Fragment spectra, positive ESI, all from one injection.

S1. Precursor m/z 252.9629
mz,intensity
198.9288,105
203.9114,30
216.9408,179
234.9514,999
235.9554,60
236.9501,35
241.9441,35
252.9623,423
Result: Likely inorganic or metal-containing ion. (p = 0.80). Elutes at 4.1 min.

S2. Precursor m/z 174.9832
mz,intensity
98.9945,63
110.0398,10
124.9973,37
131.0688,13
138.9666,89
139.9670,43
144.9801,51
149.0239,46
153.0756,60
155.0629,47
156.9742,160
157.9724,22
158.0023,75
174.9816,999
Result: Likely inorganic or metal-containing ion. A better scan would help confirm this. (p = 0.65). Elutes at 2.3 min.

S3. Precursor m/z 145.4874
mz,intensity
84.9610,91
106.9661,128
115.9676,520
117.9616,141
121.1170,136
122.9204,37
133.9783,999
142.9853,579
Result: Likely inorganic or metal-containing ion. (p = 0.80). Elutes at 2.8 min.

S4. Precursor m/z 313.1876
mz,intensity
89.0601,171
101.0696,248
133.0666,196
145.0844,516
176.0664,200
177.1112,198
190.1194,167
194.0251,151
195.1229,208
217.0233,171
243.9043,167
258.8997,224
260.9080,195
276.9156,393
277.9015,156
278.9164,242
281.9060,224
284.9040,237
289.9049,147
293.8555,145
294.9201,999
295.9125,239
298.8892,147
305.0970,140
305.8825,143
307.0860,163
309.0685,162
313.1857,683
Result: Composition C13H29O8+; not identified further. A better scan would help confirm this. Much of the strong signal is not assigned to this ion. Elutes at 1.9 min.

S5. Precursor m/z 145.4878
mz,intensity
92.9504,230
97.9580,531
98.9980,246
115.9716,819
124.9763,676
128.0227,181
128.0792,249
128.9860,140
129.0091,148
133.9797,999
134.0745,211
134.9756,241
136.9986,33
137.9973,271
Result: Likely inorganic or metal-containing ion. A better scan would help confirm this. (p = 0.71). Elutes at 2.2 min.

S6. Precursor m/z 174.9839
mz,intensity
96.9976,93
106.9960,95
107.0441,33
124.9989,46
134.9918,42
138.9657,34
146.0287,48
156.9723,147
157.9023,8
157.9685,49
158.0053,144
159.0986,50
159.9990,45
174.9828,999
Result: Likely inorganic or metal-containing ion. A better scan would help confirm this. (p = 0.70). Elutes at 2.5 min.

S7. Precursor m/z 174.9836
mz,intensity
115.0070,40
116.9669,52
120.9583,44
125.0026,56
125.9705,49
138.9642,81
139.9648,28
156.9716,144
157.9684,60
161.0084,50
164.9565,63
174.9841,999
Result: Likely inorganic or metal-containing ion. A better scan would help confirm this. (p = 0.76). Elutes at 2.9 min.

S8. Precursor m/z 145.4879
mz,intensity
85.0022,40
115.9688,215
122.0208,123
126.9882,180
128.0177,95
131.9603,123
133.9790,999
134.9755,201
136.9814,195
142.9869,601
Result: Likely inorganic or metal-containing ion. (p = 0.80). Elutes at 2.9 min.

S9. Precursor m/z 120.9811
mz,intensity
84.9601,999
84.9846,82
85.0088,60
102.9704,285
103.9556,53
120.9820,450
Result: Likely inorganic or metal-containing ion. A better scan would help confirm this. (p = 0.73). Elutes at 3.1 min.

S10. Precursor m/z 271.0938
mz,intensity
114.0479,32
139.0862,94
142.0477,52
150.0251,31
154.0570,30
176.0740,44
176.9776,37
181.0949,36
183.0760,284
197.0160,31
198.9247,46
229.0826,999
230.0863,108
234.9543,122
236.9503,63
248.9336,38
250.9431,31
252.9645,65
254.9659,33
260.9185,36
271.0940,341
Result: Mass differences fit C2H2O to 229.0826. Formula candidates: C11H15N2O6+ (score 0.08, explains 43%). Elutes at 2.0 min.

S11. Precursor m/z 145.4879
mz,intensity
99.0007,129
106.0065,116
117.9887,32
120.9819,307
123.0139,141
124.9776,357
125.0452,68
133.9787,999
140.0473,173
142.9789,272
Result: Likely inorganic or metal-containing ion. A better scan would help confirm this. (p = 0.71). Elutes at 2.0 min.

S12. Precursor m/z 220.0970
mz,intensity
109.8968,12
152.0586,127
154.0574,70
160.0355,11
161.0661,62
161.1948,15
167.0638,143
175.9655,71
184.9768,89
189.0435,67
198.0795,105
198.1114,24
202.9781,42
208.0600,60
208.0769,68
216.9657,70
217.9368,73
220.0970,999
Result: Ion formula probably C12H14NO3+. A better scan would help confirm this. Elutes at 2.4 min.

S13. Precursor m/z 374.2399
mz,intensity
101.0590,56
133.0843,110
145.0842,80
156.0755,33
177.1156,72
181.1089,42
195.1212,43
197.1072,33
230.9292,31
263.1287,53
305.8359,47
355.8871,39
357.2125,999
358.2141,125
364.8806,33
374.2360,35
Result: Ion formula probably C15H36NO9+. Another ion of the same compound would help confirm this. (p = 0.66). Elutes at 2.2 min.
Fragment ions: 374.2360 C15H36NO9+ precursor; 357.2125 C15H33O9+; 195.1212 C8H19O5+; 181.1089 C7H17O5+; 145.0842 C7H13O3+; 133.0843 C6H13O3+; 101.0590 C5H9O2+

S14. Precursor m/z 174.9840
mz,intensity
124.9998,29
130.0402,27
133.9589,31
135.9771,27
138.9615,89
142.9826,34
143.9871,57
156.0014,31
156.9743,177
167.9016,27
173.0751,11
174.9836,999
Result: Likely inorganic or metal-containing ion. A better scan would help confirm this. (p = 0.75). Elutes at 3.0 min.

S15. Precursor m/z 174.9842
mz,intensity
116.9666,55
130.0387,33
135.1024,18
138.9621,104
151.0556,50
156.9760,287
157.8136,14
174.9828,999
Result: Likely inorganic or metal-containing ion. (p = 0.80). Elutes at 3.1 min.

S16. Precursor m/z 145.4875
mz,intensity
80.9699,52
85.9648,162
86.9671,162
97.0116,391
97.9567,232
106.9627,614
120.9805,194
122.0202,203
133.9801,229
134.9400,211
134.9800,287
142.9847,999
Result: Likely inorganic or metal-containing ion. A better scan would help confirm this. (p = 0.67). Elutes at 2.4 min.

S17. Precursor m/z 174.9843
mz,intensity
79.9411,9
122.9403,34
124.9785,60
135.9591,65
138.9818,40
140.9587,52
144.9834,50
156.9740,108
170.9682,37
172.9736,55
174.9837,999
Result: Likely inorganic or metal-containing ion. A better scan would help confirm this. (p = 0.75). Elutes at 3.3 min.

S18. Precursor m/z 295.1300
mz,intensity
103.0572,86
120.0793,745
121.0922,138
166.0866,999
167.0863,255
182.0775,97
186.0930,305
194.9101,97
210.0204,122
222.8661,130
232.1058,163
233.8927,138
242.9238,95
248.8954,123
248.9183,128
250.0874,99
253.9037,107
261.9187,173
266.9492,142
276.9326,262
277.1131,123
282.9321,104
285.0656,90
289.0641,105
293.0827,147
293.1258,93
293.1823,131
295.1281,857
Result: Tentatively Glutamylphenylalanine, NC(CCC(=O)NC(Cc1ccccc1)C(=O)O)C(=O)O (C14H18N2O5, [M+H]+). Class: Carboxylic acids and derivatives. (p = 0.56). Elutes at 1.9 min.
Candidates for C14H18N2O5 [M+H]+, with the chance of each: Glutamylphenylalanine, NC(CCC(=O)NC(Cc1ccccc1)C(=O)O)C(=O)O (0.56); 4-amino-4-[(1-carboxy-2-phenylethyl)carbamoyl]butanoic acid, NC(CCC(=O)O)C(=O)NC(Cc1ccccc1)C(=O)O (0.04); CC(=O)NC(CO)C(=O)NC(Cc1ccccc1)C(=O)O (0.04); something else (0.36)
Fragment ions: 295.1281 C14H19N2O5+ precursor; 186.0930 C12H12NO+; 167.0863 C13H11+; 166.0866 C9H12NO2+; 120.0793 C8H10N+

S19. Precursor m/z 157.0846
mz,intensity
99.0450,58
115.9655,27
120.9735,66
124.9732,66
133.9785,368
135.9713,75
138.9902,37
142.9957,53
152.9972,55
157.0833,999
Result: Ion formula probably C6H14NaO3+. A better scan would help confirm this. Elutes at 2.9 min.

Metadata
Organism or sample type: Homo sapiens
MS platform: maXis
Material: facial skin swab
Extract: ethanol-water 1:1
Method: C18 reverse phase, ESI positive, maXis
Clinical group: healthy
Data set: Shiseido skin samples
Keywords: skin, beauty products
